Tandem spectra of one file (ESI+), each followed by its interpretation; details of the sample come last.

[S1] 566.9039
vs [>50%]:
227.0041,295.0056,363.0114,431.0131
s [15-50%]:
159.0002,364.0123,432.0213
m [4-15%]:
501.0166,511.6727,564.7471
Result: Likely inorganic or metal-containing ion. This scan alone may not settle the call. tR 737 s.

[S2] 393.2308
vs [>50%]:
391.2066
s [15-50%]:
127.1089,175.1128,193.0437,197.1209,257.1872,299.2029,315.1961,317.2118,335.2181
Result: Tentative composition C22H33O6+. This ion alone may not settle the call. tR 166 s.

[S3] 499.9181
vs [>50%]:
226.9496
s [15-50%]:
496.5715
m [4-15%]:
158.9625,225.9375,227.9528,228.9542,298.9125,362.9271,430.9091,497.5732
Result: Likely inorganic or metal-containing ion. tR 731 s.

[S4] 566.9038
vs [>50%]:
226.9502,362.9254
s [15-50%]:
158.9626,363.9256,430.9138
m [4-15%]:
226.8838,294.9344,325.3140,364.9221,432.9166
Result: Likely inorganic or metal-containing ion. This scan alone may not settle the call. tR 735 s.

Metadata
Sample origin: Cyanobacteria
MS platform: maXis
Preparation in this study: Cyanobacterial extracts fractionated in 96-well plates, analyzed by LC-ESI-qToF MS/MS on a maXis instrument.
Study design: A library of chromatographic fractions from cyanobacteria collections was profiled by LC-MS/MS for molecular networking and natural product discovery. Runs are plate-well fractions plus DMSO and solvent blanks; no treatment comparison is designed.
Sample: method: LC-ESI-qToF MS/MS, maXis
Dataset: Cyanobacteria
Repository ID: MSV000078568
